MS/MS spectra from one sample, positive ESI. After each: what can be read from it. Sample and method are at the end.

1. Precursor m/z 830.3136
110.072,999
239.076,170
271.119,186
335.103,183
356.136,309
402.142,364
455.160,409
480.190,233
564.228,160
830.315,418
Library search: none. No confident formula. RT 396 s.

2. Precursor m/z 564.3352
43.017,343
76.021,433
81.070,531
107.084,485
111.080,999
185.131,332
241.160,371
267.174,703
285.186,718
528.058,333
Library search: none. No confident formula. Low-mass fragments fit 81.070 C6H9+, 43.017 C2H3O+. RT 405 s.

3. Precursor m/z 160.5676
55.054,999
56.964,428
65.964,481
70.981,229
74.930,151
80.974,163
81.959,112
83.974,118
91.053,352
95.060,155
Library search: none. No confident formula. RT 393 s.

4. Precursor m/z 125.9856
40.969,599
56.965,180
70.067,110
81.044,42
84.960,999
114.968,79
Likely inorganic or metal-containing ion. (p = 0.80). RT 400 s.

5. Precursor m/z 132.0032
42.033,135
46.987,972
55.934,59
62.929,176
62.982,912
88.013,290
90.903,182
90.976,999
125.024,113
Likely inorganic or metal-containing ion. (p = 0.80). RT 388 s.

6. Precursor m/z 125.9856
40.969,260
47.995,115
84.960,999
Likely inorganic or metal-containing ion. (p = 0.65). RT 403 s.

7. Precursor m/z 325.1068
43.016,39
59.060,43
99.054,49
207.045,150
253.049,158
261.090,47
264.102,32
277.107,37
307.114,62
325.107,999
Ion formula probably C19H17O5+. This scan alone may not settle the call. RT 388 s.

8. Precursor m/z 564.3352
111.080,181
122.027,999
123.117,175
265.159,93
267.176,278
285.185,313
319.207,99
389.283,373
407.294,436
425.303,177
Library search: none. No confident formula. Low-mass fragments fit 123.117 C9H15+. RT 402 s.

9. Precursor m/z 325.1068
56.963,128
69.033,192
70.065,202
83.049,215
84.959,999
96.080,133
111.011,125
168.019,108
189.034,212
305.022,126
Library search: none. No confident formula. Low-mass fragments fit 96.080 C6H10N+, 83.049 C5H7O+, 70.065 C4H8N+. Commonly read as 70.065 (proline immonium), though other structures fit. RT 392 s.

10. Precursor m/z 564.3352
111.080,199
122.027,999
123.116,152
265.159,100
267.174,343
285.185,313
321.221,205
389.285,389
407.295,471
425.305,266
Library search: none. Ranked ion formulas (unconfirmed): C31H50NO6S+, score 0.11. Low-mass fragments fit 111.080 C7H11O+. RT 401 s.

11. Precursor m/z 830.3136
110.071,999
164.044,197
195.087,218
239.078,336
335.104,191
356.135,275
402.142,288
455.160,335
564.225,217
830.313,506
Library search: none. No confident formula. Low-mass fragments fit 164.044 C7H6N3O2+. RT 397 s.

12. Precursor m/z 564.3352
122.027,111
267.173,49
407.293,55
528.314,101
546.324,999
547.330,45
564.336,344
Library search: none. Ranked ion formulas (unconfirmed): C31H50NO6S+, score 0.25. Precursor loses H2O to 546.324, 2 H2O to 528.314. RT 407 s.

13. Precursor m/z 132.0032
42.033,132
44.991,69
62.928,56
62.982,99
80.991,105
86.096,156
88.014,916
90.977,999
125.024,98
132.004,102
Likely salt cluster ion: C3H4NO2Na2+. This scan alone may not settle the call. (p = 0.95). RT 388 s.

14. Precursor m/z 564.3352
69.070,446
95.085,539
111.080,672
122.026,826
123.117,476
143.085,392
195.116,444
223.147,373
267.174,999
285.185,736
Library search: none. Ranked ion formulas (unconfirmed): C31H50NO6S+, score 0.09. Low-mass fragments fit 143.085 C11H11+, 123.117 C9H15+, 111.080 C7H11O+, 95.085 C7H11+, 69.070 C5H9+. RT 399 s.

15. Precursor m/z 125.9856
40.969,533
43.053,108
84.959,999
Likely inorganic or metal-containing ion. (p = 0.80). RT 407 s.

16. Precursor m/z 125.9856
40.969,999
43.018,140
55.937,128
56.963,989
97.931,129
Likely inorganic or metal-containing ion. (p = 0.80). RT 391 s.

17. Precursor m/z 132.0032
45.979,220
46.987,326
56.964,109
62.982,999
Likely inorganic or metal-containing ion. (p = 0.80). RT 403 s.

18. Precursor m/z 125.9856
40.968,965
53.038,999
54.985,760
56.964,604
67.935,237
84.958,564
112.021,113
Likely inorganic or metal-containing ion. (p = 0.80). RT 407 s.

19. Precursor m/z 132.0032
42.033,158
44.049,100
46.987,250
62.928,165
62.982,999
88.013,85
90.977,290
Likely inorganic or metal-containing ion. (p = 0.80). RT 392 s.

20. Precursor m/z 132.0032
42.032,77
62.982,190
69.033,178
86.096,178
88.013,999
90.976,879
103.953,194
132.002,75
Likely inorganic or metal-containing ion. This scan alone may not settle the call. (p = 0.78). RT 391 s.

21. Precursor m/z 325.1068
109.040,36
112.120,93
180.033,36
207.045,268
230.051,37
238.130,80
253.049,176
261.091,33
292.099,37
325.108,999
Ion formula probably C19H17O5+. This scan alone may not settle the call. (p = 0.73). RT 386 s.
Peak formulas, by exact mass: 253.049 = C15H9O4+ (C4H8O lost) | 261.091 = C18H13O2+ (CH2O2 + H2O lost) | 325.108 = C19H17O5+ precursor

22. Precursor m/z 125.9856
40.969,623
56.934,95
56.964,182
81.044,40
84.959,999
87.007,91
Likely inorganic or metal-containing ion. (p = 0.80). RT 406 s.

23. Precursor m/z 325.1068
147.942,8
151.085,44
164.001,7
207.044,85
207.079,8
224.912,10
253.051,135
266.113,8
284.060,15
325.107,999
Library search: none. No confident formula. RT 396 s.

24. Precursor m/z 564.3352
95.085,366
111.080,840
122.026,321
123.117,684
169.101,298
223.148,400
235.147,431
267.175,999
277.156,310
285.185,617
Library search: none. Ranked ion formulas (unconfirmed): C27H50NO11+, score 0.26. Low-mass fragments fit 169.101 C13H13+, 123.117 C9H15+, 111.080 C7H11O+, 95.085 C7H11+. RT 402 s.

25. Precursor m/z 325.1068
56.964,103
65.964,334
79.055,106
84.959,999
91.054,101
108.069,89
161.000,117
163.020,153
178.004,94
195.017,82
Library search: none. No confident formula. Low-mass fragments fit 91.054 C7H7+, 79.055 C6H7+. RT 403 s.

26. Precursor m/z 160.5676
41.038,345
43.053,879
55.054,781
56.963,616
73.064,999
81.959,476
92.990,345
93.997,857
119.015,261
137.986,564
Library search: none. No confident formula. RT 393 s.

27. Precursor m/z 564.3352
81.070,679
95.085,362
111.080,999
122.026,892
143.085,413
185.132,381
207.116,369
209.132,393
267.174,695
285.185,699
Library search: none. Ranked ion formulas (unconfirmed): C31H50NO6S+, score 0.34. Low-mass fragments fit 143.085 C11H11+, 111.080 C7H11O+, 95.085 C7H11+, 81.070 C6H9+. RT 401 s.

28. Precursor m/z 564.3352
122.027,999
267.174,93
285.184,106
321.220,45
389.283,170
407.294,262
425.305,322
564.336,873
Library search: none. No confident formula. RT 399 s.

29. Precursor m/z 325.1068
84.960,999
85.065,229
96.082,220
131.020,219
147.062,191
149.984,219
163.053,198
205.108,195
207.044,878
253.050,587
Ion formula probably C19H17O5+. This scan alone may not settle the call. RT 392 s.

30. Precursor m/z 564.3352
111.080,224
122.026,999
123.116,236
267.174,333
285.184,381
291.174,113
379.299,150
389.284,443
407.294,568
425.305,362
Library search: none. No confident formula. Low-mass fragments fit 123.116 C9H15+. RT 399 s.

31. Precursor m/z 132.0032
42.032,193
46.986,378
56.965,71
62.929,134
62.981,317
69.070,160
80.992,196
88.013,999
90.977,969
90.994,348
Likely inorganic or metal-containing ion. This scan alone may not settle the call. (p = 0.78). RT 403 s.

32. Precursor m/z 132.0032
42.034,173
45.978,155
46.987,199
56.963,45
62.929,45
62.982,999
Likely inorganic or metal-containing ion. (p = 0.80). RT 392 s.

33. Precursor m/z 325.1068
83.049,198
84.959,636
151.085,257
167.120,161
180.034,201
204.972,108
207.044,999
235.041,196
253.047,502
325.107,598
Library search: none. No confident formula. Low-mass fragments fit 83.049 C5H7O+. RT 388 s.

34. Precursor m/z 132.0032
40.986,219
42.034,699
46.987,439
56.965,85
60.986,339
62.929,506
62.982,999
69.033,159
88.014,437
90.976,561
Likely inorganic or metal-containing ion. (p = 0.80). RT 403 s.

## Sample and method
Source: Aspergillus section Flavi
MS platform: Agilent Quadrupole Time-of-Flight LC/MS
Study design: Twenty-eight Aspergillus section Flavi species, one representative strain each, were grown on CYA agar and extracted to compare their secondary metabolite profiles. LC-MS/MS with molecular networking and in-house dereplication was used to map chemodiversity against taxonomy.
Sample: medium: Czapek yeast agar (CYA); extract: isopropanol:ethyl acetate (1:3) with 1% formic acid; material: agar culture plugs; time: 7 days
Title: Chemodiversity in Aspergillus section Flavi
